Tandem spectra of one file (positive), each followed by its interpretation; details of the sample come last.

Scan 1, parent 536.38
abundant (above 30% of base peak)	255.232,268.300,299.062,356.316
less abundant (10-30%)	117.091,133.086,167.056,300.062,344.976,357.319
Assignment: Fragments with one fitting formula: 117.091 C6H13O2+. Formula: undetermined. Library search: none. RT 34.4 min.

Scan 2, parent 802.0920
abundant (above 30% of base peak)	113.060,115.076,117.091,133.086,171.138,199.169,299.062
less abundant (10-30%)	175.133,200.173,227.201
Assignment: Fragments with one fitting formula: 117.091 C6H13O2+, 115.076 C6H11O2+, 113.060 C6H9O2+. Formula: undetermined. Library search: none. RT 34.4 min.

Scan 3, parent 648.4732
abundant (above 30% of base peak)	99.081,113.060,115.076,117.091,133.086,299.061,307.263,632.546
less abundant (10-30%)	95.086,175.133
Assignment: Fragments with one fitting formula: 117.091 C6H13O2+, 115.076 C6H11O2+, 113.060 C6H9O2+, 99.081 C6H11O+, 95.086 C7H11+. Formula: undetermined. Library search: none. RT 34.4 min.

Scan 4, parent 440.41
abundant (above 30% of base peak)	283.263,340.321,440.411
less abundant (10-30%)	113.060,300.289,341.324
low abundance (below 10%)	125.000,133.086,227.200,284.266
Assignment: Fragments with one fitting formula: 113.060 C6H9O2+. Formula: undetermined. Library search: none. RT 34.4 min.

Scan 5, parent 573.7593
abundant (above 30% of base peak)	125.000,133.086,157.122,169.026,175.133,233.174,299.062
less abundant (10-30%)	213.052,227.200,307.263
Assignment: Formula: undetermined. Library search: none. RT 34.5 min.

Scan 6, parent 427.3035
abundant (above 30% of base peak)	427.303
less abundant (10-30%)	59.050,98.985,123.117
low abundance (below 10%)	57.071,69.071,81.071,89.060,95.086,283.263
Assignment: Fragments with one fitting formula: 123.117 C9H15+, 95.086 C7H11+, 89.060 C4H9O2+, 81.071 C6H9+, 69.071 C5H9+, 59.050 C3H7O+, 57.071 C4H9+. Formula: undetermined. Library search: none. RT 34.5 min.

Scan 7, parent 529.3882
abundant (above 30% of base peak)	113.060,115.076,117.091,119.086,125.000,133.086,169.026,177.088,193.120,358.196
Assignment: Fragments with one fitting formula: 119.086 C9H11+, 117.091 C6H13O2+, 115.076 C6H11O2+, 113.060 C6H9O2+. Formula: undetermined. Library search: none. RT 34.5 min.

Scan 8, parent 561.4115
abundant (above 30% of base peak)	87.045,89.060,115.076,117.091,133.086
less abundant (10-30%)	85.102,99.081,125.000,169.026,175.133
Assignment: Fragments with one fitting formula: 117.091 C6H13O2+, 115.076 C6H11O2+, 99.081 C6H11O+, 89.060 C4H9O2+, 87.045 C4H7O2+, 85.102 C6H13+. Formula: undetermined. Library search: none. RT 34.5 min.

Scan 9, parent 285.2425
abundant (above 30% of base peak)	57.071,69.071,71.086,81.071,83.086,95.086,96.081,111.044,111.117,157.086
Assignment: Fragments with one fitting formula: 111.117 C8H15+, 95.086 C7H11+, 83.086 C6H11+, 81.071 C6H9+, 71.086 C5H11+, 69.071 C5H9+, 57.071 C4H9+. Formula: undetermined. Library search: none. RT 34.5 min.

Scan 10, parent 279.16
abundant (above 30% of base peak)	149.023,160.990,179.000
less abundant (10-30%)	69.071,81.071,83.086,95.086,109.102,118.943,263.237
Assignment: Fragments with one fitting formula: 109.102 C8H13+, 95.086 C7H11+, 83.086 C6H11+, 81.071 C6H9+, 69.071 C5H9+. Formula: undetermined. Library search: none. RT 34.5 min.

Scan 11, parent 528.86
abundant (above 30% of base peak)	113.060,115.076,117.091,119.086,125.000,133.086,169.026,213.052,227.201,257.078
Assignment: Fragments with one fitting formula: 119.086 C9H11+, 117.091 C6H13O2+, 115.076 C6H11O2+, 113.060 C6H9O2+. Formula: undetermined. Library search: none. RT 34.5 min.

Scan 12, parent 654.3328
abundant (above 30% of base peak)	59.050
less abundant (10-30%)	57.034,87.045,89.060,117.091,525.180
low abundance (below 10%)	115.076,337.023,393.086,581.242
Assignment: Fragments with one fitting formula: 117.091 C6H13O2+, 115.076 C6H11O2+, 89.060 C4H9O2+, 87.045 C4H7O2+, 59.050 C3H7O+, 57.034 C3H5O+. Formula: undetermined. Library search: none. RT 34.6 min.

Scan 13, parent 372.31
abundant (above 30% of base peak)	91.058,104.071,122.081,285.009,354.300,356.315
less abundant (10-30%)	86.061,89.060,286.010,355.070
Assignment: Fragments with one fitting formula: 122.081 C4H12NO3+, 104.071 C4H10NO2+, 89.060 C4H9O2+, 86.061 C4H8NO+. Formula: undetermined. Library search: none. RT 34.6 min.

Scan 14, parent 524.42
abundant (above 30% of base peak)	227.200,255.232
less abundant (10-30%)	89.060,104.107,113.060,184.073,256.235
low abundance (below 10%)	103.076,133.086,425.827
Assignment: Fragments with one fitting formula: 113.060 C6H9O2+, 104.107 C5H14NO+, 103.076 C5H11O2+, 89.060 C4H9O2+. Formula: undetermined. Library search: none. RT 34.6 min.

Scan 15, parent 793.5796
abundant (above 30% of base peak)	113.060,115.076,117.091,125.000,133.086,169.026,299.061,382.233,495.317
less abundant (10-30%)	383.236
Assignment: Fragments with one fitting formula: 117.091 C6H13O2+, 115.076 C6H11O2+, 113.060 C6H9O2+. Formula: undetermined. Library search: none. RT 34.6 min.

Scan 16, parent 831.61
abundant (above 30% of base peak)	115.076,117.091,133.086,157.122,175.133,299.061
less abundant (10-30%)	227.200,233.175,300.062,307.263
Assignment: Fragments with one fitting formula: 117.091 C6H13O2+, 115.076 C6H11O2+. Formula: undetermined. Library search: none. RT 34.6 min.

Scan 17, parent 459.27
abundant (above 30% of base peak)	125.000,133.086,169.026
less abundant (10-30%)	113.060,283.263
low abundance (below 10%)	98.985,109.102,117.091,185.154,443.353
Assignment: Fragments with one fitting formula: 117.091 C6H13O2+, 113.060 C6H9O2+, 109.102 C8H13+. Formula: undetermined. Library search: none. RT 34.6 min.

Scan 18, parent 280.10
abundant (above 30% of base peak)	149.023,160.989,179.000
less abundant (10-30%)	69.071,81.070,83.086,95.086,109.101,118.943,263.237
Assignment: Fragments with one fitting formula: 109.101 C8H13+, 95.086 C7H11+, 83.086 C6H11+, 81.070 C6H9+, 69.071 C5H9+. Formula: undetermined. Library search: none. RT 34.6 min.

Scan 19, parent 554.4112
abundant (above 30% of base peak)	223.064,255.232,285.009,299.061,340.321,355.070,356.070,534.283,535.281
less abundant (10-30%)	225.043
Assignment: Formula: undetermined. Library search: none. RT 34.6 min.

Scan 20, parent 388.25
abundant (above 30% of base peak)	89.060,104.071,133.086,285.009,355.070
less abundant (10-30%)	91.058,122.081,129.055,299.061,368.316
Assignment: Probably not a sample metabolite as such: magnesium adduct ion, MgC14H37N4O5Na+. Confidence 0.85. RT 34.6 min.

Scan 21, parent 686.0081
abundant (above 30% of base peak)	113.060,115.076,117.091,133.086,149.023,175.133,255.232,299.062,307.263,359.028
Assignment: Fragments with one fitting formula: 117.091 C6H13O2+, 115.076 C6H11O2+, 113.060 C6H9O2+. Formula: undetermined. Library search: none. RT 34.6 min.

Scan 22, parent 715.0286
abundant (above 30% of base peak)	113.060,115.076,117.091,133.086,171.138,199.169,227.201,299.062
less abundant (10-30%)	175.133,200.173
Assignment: Fragments with one fitting formula: 117.091 C6H13O2+, 115.076 C6H11O2+, 113.060 C6H9O2+. Formula: undetermined. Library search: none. RT 34.6 min.

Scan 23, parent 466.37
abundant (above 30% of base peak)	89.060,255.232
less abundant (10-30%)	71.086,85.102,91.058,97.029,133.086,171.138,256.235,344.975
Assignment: Fragments with one fitting formula: 97.029 C5H5O2+, 89.060 C4H9O2+, 85.102 C6H13+, 71.086 C5H11+. Formula: undetermined. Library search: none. RT 34.6 min.

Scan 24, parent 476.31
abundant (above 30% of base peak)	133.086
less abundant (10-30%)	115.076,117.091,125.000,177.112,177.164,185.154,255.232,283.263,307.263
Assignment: Fragments with one fitting formula: 117.091 C6H13O2+, 115.076 C6H11O2+. Formula: undetermined. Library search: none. RT 34.6 min.

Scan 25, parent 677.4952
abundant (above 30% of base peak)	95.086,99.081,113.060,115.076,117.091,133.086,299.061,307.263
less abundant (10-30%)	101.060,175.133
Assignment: Fragments with one fitting formula: 117.091 C6H13O2+, 115.076 C6H11O2+, 113.060 C6H9O2+, 101.060 C5H9O2+, 99.081 C6H11O+, 95.086 C7H11+. Formula: undetermined. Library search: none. RT 34.6 min.

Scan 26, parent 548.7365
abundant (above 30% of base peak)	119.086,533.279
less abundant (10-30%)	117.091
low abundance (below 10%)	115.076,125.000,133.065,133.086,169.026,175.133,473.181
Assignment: Fragments with one fitting formula: 169.026 C6H5N2O4+, 119.086 C9H11+, 117.091 C6H13O2+, 115.076 C6H11O2+. Formula: undetermined. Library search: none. RT 34.7 min.

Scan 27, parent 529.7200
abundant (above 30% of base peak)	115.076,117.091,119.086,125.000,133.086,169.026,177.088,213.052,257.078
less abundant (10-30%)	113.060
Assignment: Fragments with one fitting formula: 119.086 C9H11+, 117.091 C6H13O2+, 115.076 C6H11O2+, 113.060 C6H9O2+. Formula: undetermined. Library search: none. RT 34.7 min.

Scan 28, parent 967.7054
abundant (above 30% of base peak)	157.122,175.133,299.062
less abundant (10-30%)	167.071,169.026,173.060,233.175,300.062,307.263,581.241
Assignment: Formula: undetermined. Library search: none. RT 34.7 min.

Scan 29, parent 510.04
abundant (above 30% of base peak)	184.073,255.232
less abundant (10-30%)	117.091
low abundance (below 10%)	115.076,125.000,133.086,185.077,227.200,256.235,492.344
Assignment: Fragments with one fitting formula: 117.091 C6H13O2+, 115.076 C6H11O2+. Formula: undetermined. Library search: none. RT 34.7 min.

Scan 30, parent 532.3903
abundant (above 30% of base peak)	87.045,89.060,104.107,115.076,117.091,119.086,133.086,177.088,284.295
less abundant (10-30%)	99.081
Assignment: Fragments with one fitting formula: 119.086 C9H11+, 117.091 C6H13O2+, 115.076 C6H11O2+, 104.107 C5H14NO+, 99.081 C6H11O+, 89.060 C4H9O2+, 87.045 C4H7O2+. Formula: undetermined. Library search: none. RT 34.7 min.

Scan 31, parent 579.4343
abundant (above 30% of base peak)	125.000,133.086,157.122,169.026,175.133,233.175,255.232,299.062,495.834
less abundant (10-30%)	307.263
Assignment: Formula: undetermined. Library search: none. RT 34.7 min.

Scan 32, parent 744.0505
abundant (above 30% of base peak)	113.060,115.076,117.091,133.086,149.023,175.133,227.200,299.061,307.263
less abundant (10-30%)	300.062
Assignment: Fragments with one fitting formula: 117.091 C6H13O2+, 115.076 C6H11O2+, 113.060 C6H9O2+. Formula: undetermined. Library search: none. RT 34.7 min.

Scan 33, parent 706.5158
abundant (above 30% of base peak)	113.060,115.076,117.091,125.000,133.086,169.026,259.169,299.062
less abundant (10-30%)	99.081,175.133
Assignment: Fragments with one fitting formula: 117.091 C6H13O2+, 115.076 C6H11O2+, 113.060 C6H9O2+, 99.081 C6H11O+. Formula: undetermined. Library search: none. RT 34.7 min.

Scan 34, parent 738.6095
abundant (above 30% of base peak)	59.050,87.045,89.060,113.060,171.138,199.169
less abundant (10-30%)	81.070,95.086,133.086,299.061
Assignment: Fragments with one fitting formula: 113.060 C6H9O2+, 95.086 C7H11+, 89.060 C4H9O2+, 87.045 C4H7O2+, 81.070 C6H9+, 59.050 C3H7O+. Formula: undetermined. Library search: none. RT 34.7 min.

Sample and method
Species: Theonella swinhoei
Instrument: Q Exactive
Preparation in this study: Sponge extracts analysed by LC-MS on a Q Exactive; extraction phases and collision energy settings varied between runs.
Project: Theonella swinhoei (white chemotype)
